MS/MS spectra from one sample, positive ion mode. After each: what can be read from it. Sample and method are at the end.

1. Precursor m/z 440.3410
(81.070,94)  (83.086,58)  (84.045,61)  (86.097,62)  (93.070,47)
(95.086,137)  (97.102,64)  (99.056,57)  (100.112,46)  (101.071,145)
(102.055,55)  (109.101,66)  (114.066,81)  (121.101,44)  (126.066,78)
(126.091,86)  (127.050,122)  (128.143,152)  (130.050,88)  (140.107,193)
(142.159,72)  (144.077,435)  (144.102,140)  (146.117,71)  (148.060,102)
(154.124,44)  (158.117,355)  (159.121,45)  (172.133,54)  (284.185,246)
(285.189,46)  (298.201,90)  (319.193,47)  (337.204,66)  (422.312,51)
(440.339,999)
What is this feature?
Small ions: 144.077 C5H10N3O2+, 142.159 C9H20N+, 130.050 C5H8NO3+, 128.143 C8H18N+, 127.050 C5H7N2O2+, 126.066 C5H8N3O+, 121.101 C9H13+, 114.066 C4H8N3O+, 109.101 C8H13+, 102.055 C4H8NO2+, 101.071 C4H9N2O+, 100.112 C6H14N+, 99.056 C4H7N2O+, 97.102 C7H13+, 95.086 C7H11+, 93.070 C7H9+, 86.097 C5H12N+, 84.045 C4H6NO+, 83.086 C6H11+, 81.070 C6H9+. Formula: undetermined. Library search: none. tR 4.2 min.

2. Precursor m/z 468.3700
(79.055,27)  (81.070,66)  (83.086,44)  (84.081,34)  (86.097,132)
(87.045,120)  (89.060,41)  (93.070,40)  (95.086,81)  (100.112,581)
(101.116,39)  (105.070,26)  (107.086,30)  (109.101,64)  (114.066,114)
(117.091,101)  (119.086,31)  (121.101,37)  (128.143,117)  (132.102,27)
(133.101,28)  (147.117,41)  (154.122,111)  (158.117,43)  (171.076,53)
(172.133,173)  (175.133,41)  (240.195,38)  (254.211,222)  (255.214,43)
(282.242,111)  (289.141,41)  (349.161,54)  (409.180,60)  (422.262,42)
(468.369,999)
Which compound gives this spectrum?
Formula candidates: C27H50NO5+ 0.71. Top candidate: [M+H]+ of C27H49NO5. If C27H50NO5+: main product ions: 282.242 C17H32NO2+, 254.211 C15H28NO2+, 240.195 C14H26NO2+, 175.133 C9H19O3+, 172.133 C9H18NO2+, 158.117 C8H16NO2+, 154.122 C9H16NO+, 147.117 C11H15+, 132.102 C6H14NO2+, 128.143 C8H18N+, 121.101 C9H13+, 119.086 C9H11+, 117.091 C6H13O2+, 109.101 C8H13+, 107.086 C8H11+, 105.070 C8H9+, 100.112 C6H14N+, 95.086 C7H11+, 93.070 C7H9+, 87.045 C4H7O2+, 86.097 C5H12N+, 84.081 C5H10N+, 83.086 C6H11+, 81.070 C6H9+, 79.055 C6H7+. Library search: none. tR 4.2 min.

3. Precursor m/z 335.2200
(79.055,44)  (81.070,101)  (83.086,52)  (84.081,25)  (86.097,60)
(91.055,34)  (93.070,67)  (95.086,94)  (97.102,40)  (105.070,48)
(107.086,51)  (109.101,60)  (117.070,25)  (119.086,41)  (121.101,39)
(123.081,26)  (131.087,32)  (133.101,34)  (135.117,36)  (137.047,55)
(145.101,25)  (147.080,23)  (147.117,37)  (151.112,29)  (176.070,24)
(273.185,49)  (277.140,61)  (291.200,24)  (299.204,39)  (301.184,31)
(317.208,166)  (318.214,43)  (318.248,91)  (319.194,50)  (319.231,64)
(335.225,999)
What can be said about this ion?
Small ions: 147.117 C11H15+, 145.101 C11H13+, 135.117 C10H15+, 123.081 C8H11O+, 121.101 C9H13+, 119.086 C9H11+, 117.070 C9H9+, 109.101 C8H13+, 107.086 C8H11+, 105.070 C8H9+, 97.102 C7H13+, 95.086 C7H11+, 93.070 C7H9+, 91.055 C7H7+, 86.097 C5H12N+, 84.081 C5H10N+, 83.086 C6H11+, 81.070 C6H9+, 79.055 C6H7+. Often a marker: 91.055 (benzyl or tropylium), 86.097 (leucine or isoleucine immonium), 84.081 (lysine or pipecolate immonium); isomers are possible. Formula: undetermined. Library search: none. tR 4.2 min.

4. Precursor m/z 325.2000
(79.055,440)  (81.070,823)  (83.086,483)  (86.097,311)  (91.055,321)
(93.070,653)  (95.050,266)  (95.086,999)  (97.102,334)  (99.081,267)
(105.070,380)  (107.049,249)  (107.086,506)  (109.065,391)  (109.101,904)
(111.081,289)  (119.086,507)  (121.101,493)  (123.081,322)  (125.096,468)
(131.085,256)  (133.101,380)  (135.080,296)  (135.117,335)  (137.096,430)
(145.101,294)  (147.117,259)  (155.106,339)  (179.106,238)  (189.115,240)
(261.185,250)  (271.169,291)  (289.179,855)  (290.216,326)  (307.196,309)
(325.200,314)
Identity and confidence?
Losses from the precursor: 2 H2O to 289.179, 3 H2O to 271.169, CH2O2 + H2O to 261.185. Small ions: 147.117 C11H15+, 145.101 C11H13+, 135.117 C10H15+, 131.085 C10H11+, 123.081 C8H11O+, 121.101 C9H13+, 119.086 C9H11+, 111.081 C7H11O+, 109.101 C8H13+, 109.065 C7H9O+, 107.086 C8H11+, 107.049 C7H7O+, 105.070 C8H9+, 99.081 C6H11O+, 97.102 C7H13+, 95.086 C7H11+, 95.050 C6H7O+, 93.070 C7H9+, 91.055 C7H7+, 86.097 C5H12N+, 83.086 C6H11+, 81.070 C6H9+, 79.055 C6H7+. Often a marker: 91.055 (benzyl or tropylium), 86.097 (leucine or isoleucine immonium); isomers are possible. Formula: undetermined. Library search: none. tR 4.3 min.

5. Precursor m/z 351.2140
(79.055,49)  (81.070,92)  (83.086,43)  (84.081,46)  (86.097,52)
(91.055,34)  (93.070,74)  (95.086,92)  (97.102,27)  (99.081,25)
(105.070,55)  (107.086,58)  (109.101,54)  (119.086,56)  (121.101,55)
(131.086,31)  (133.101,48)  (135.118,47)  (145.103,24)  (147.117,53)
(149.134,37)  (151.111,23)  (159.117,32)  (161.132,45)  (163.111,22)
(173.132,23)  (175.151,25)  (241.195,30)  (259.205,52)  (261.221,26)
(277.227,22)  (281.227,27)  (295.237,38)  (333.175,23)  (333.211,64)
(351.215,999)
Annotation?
Small ions: 173.132 C13H17+, 161.132 C12H17+, 159.117 C12H15+, 147.117 C11H15+, 131.086 C10H11+, 121.101 C9H13+, 119.086 C9H11+, 109.101 C8H13+, 107.086 C8H11+, 105.070 C8H9+, 99.081 C6H11O+, 97.102 C7H13+, 95.086 C7H11+, 93.070 C7H9+, 91.055 C7H7+, 86.097 C5H12N+, 84.081 C5H10N+, 83.086 C6H11+, 81.070 C6H9+, 79.055 C6H7+. Often a marker: 91.055 (benzyl or tropylium), 86.097 (leucine or isoleucine immonium), 84.081 (lysine or pipecolate immonium); isomers are possible. Formula: undetermined. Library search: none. tR 4.3 min.

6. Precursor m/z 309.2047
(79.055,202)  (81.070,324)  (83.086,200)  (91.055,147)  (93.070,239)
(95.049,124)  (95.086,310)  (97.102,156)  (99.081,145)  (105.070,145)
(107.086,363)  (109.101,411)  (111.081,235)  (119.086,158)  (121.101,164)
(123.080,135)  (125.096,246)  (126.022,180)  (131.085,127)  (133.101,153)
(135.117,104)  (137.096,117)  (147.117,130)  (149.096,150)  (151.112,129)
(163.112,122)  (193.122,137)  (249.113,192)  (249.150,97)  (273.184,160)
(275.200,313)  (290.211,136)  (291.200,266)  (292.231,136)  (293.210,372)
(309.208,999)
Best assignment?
Losses from the precursor: 2 H2O to 273.184. Small ions: 147.117 C11H15+, 135.117 C10H15+, 131.085 C10H11+, 121.101 C9H13+, 119.086 C9H11+, 111.081 C7H11O+, 109.101 C8H13+, 107.086 C8H11+, 105.070 C8H9+, 99.081 C6H11O+, 97.102 C7H13+, 95.086 C7H11+, 95.049 C6H7O+, 93.070 C7H9+, 91.055 C7H7+, 83.086 C6H11+, 81.070 C6H9+, 79.055 C6H7+. Often a marker: 91.055 (benzyl or tropylium); isomers are possible. Formula: undetermined. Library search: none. tR 4.3 min.

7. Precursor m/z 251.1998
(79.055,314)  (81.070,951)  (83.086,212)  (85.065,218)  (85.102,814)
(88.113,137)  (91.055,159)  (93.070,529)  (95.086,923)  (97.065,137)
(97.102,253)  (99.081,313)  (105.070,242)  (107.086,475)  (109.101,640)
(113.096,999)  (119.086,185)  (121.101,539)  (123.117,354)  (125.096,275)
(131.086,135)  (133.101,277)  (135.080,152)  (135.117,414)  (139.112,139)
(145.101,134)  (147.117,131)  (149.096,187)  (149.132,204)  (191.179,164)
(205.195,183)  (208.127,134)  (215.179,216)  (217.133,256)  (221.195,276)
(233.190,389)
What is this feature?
Losses from the precursor: H2O to 233.190, 2 H2O to 215.179, CH2O2 to 205.195, C2H4O2 to 191.179. Small ions: 149.132 C11H17+, 147.117 C11H15+, 135.117 C10H15+, 123.117 C9H15+, 121.101 C9H13+, 119.086 C9H11+, 113.096 C7H13O+, 109.101 C8H13+, 107.086 C8H11+, 105.070 C8H9+, 99.081 C6H11O+, 97.102 C7H13+, 97.065 C6H9O+, 95.086 C7H11+, 93.070 C7H9+, 91.055 C7H7+, 88.113 C5H14N+, 85.102 C6H13+, 85.065 C5H9O+, 83.086 C6H11+, 81.070 C6H9+, 79.055 C6H7+. Often a marker: 91.055 (benzyl or tropylium); isomers are possible. Formula: undetermined. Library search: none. tR 4.3 min.

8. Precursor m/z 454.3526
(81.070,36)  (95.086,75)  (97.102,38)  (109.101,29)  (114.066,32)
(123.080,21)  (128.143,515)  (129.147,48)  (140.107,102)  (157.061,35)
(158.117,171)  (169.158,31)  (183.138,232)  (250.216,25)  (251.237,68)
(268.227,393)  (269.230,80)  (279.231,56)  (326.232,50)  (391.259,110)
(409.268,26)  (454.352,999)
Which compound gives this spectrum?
Formula candidates: C26H48NO5+ 0.84. If C26H48NO5+: fragments: 326.232 C18H32NO4+, 279.231 C18H31O2+, 268.227 C16H30NO2+, 251.237 C17H31O+, 250.216 C16H28NO+, 183.138 C11H19O2+, 169.158 C11H21O+, 158.117 C8H16NO2+, 140.107 C8H14NO+, 128.143 C8H18N+, 123.080 C8H11O+, 109.101 C8H13+, 97.102 C7H13+, 95.086 C7H11+, 81.070 C6H9+. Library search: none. tR 4.3 min.

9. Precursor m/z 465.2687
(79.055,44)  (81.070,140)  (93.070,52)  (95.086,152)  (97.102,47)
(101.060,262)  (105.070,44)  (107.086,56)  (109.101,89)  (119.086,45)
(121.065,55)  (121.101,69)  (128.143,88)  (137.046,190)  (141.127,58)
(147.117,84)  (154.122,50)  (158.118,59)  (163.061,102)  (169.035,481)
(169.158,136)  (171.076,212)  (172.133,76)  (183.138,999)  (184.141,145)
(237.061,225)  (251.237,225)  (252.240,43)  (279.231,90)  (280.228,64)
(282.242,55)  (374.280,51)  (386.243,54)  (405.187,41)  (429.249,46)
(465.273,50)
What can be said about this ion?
Small ions: 171.076 C7H11N2O3+, 147.117 C11H15+, 128.143 C8H18N+, 121.101 C9H13+, 121.065 C8H9O+, 109.101 C8H13+, 107.086 C8H11+, 101.060 C5H9O2+, 95.086 C7H11+, 93.070 C7H9+, 81.070 C6H9+. Formula candidates: C23H37N4O6+ 0.13. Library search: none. tR 4.3 min.

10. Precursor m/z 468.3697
(100.112,77)[C6H14N+]  (101.060,32)[C5H9O2+]  (109.101,43)[C8H13+]  (128.143,723)[C8H18N+]  (129.147,68)
(154.122,121)[C9H16NO+]  (172.133,182)[C9H18NO2+]  (254.211,69)[C15H28NO2+]  (268.227,31)[C16H30NO2+]  (282.242,214)[C17H32NO2+]
(283.246,47)  (468.368,999)[C27H50NO5+ precursor]
What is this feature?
Ion formula probably C27H50NO5+. (p = 0.69). tR 4.3 min.

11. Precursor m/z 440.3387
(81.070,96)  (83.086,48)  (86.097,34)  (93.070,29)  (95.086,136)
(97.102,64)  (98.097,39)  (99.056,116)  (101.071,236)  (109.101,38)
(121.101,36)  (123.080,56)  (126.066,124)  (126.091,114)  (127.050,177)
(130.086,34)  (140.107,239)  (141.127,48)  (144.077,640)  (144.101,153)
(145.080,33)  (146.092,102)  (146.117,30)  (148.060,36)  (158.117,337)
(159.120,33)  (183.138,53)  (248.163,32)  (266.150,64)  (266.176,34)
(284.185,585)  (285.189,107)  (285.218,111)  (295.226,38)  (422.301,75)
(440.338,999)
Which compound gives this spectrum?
Small ions: 146.092 C5H12N3O2+, 144.077 C5H10N3O2+, 127.050 C5H7N2O2+, 126.066 C5H8N3O+, 121.101 C9H13+, 109.101 C8H13+, 101.071 C4H9N2O+, 99.056 C4H7N2O+, 98.097 C6H12N+, 97.102 C7H13+, 95.086 C7H11+, 86.097 C5H12N+, 83.086 C6H11+, 81.070 C6H9+. Formula: undetermined. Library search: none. tR 4.3 min.

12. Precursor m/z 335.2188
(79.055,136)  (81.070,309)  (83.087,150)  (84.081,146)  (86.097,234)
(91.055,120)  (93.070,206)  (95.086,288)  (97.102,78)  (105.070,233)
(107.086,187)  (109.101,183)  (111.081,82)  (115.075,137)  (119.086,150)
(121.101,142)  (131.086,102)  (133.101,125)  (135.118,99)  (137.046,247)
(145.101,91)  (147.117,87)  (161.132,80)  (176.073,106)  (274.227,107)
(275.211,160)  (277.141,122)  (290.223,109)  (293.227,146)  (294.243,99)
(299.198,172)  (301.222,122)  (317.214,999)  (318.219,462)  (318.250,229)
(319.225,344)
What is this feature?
Losses from the precursor: 2 H2O to 299.198. Small ions: 131.086 C10H11+, 121.101 C9H13+, 119.086 C9H11+, 115.075 C6H11O2+, 111.081 C7H11O+, 109.101 C8H13+, 107.086 C8H11+, 105.070 C8H9+, 97.102 C7H13+, 95.086 C7H11+, 93.070 C7H9+, 91.055 C7H7+, 86.097 C5H12N+, 84.081 C5H10N+, 81.070 C6H9+, 79.055 C6H7+. Often a marker: 86.097 (leucine or isoleucine immonium); isomers are possible. Formula: undetermined. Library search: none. tR 4.4 min.

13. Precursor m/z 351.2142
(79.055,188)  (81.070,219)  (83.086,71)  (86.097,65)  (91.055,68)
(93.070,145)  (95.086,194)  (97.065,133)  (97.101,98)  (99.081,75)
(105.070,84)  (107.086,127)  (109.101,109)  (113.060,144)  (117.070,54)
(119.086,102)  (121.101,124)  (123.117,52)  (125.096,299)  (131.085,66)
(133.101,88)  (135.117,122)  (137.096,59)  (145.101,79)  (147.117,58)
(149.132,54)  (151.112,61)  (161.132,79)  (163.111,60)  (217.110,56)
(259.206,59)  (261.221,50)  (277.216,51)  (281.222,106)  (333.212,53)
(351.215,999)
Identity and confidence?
Losses from the precursor: C2H2O3 to 277.216. Small ions: 161.132 C12H17+, 149.132 C11H17+, 147.117 C11H15+, 145.101 C11H13+, 135.117 C10H15+, 131.085 C10H11+, 123.117 C9H15+, 121.101 C9H13+, 119.086 C9H11+, 117.070 C9H9+, 113.060 C6H9O2+, 109.101 C8H13+, 107.086 C8H11+, 105.070 C8H9+, 99.081 C6H11O+, 97.101 C7H13+, 97.065 C6H9O+, 95.086 C7H11+, 93.070 C7H9+, 91.055 C7H7+, 86.097 C5H12N+, 83.086 C6H11+, 81.070 C6H9+, 79.055 C6H7+. Often a marker: 91.055 (benzyl or tropylium), 86.097 (leucine or isoleucine immonium); isomers are possible. Formula: undetermined. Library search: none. tR 4.4 min.

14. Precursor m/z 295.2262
(79.055,161)[C6H7+]  (81.070,506)[C6H9+]  (83.086,232)[C6H11+]  (85.065,279)[C5H9O+]  (91.055,105)[C7H7+]
(93.070,260)[C7H9+]  (95.086,422)[C7H11+]  (97.101,134)[C7H13+]  (99.081,405)[C6H11O+]  (105.070,118)[C8H9+]
(107.086,222)[C8H11+]  (109.101,248)[C8H13+]  (111.081,123)[C7H11O+]  (114.066,262)  (119.086,145)[C9H11+]
(121.101,240)[C9H13+]  (123.117,115)[C9H15+]  (125.096,106)[C8H13O+]  (133.101,170)  (135.117,237)[C10H15+]
(145.101,133)[C11H13+]  (147.117,117)[C11H15+]  (149.132,135)[C11H17+]  (151.112,384)[C10H15O+]  (161.132,202)[C12H17+]
(163.111,230)[C11H15O+]  (179.143,111)[C12H19O+]  (183.174,232)[C12H23O+]  (241.195,78)[C18H25+ (loss of 3 H2O)]  (250.191,999)
(251.194,78)  (259.205,177)[C18H27O+ (loss of 2 H2O)]  (277.216,682)[C18H29O2+ (loss of H2O)]  (278.219,179)  (279.231,121)
(295.226,166)[C18H31O3+ precursor]
Which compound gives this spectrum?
Ion formula C18H31O3+; adduct and structure open. (p = 1.00). tR 4.4 min.

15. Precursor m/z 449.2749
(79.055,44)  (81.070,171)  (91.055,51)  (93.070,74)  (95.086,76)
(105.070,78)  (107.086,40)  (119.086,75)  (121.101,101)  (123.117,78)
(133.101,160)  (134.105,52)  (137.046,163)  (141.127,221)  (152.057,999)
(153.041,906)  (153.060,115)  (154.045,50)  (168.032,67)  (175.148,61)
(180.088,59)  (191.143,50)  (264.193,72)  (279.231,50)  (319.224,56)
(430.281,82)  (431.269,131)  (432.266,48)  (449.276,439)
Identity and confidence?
Small ions: 123.117 C9H15+, 121.101 C9H13+, 119.086 C9H11+, 105.070 C8H9+, 95.086 C7H11+, 93.070 C7H9+, 91.055 C7H7+, 81.070 C6H9+. Formula: undetermined. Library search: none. tR 4.4 min.

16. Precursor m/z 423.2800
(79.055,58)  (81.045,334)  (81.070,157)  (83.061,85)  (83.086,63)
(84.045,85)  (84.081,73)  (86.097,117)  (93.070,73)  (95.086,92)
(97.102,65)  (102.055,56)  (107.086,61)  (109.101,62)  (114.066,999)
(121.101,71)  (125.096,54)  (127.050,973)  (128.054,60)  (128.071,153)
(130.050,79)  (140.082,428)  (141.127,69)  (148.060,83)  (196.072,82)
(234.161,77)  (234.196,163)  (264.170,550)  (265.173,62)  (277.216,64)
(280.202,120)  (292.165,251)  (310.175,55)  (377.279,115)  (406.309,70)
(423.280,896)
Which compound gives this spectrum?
Small ions: 140.082 C6H10N3O+, 130.050 C5H8NO3+, 127.050 C5H7N2O2+, 121.101 C9H13+, 114.066 C4H8N3O+, 109.101 C8H13+, 107.086 C8H11+, 102.055 C4H8NO2+, 97.102 C7H13+, 95.086 C7H11+, 93.070 C7H9+, 86.097 C5H12N+, 84.081 C5H10N+, 84.045 C4H6NO+, 83.086 C6H11+, 83.061 C4H7N2+, 81.070 C6H9+, 81.045 C4H5N2+, 79.055 C6H7+. Formula: undetermined. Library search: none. tR 4.4 min.

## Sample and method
Species: Homo sapiens
MS platform: Q Exactive
Preparation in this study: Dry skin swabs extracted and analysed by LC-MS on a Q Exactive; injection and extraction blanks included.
Material: skin swab, left hip (dry swab)
Time: 18 days since placement
Clinical group: post rupture
Study: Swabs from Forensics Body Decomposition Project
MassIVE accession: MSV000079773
